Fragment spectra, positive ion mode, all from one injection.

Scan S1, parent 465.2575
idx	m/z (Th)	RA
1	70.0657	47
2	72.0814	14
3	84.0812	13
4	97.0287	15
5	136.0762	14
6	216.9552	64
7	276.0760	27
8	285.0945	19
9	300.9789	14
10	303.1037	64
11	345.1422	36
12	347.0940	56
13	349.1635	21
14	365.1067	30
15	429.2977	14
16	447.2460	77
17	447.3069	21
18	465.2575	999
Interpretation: By mass alone: 136.0762 C8H10NO+, 97.0287 C5H5O2+, 84.0812 C5H10N+, 72.0814 C4H10N+, 70.0657 C4H8N+. The spectrum may be mixed. Observed at 5.1 min. Collision energy 40.

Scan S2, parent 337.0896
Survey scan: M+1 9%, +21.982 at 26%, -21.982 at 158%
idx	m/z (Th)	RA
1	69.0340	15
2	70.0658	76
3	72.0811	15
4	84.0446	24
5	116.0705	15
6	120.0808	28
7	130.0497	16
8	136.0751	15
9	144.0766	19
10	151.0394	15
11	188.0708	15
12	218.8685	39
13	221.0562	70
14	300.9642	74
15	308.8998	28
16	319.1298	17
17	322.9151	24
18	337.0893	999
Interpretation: By mass alone: 144.0766 C5H10N3O2+, 130.0497 C5H8NO3+, 120.0808 C8H10N+, 116.0705 C5H10NO2+, 84.0446 C4H6NO+, 72.0811 C4H10N+, 70.0658 C4H8N+, 69.0340 C4H5O+. Observed at 5.1 min. Collision energy 40.

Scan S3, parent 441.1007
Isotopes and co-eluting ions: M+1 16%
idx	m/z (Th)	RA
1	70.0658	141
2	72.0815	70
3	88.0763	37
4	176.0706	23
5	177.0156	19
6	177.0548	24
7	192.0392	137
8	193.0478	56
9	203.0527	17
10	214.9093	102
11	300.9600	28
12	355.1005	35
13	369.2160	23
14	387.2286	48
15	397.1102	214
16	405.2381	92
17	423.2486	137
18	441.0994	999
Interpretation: Neutral losses: C3H2O3 to 355.1005. By mass alone: 88.0763 C4H10NO+, 72.0815 C4H10N+, 70.0658 C4H8N+. Observed at 5.1 min. Collision energy 40.

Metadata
Sample origin: Triticum aestivum
Mass spectrometer: Thermo Q Exactive HF-X Orbitrap
Method: positive polarity, C18
Extract: 80% methanol
Material: grain
Strain: Zhoumai 22
Sample metadata: chromatography: Reversed phase; Thermo Hypersil GOLD C18 (100 x 2.1mm, 1.9um); cultivar: ZM22
Title: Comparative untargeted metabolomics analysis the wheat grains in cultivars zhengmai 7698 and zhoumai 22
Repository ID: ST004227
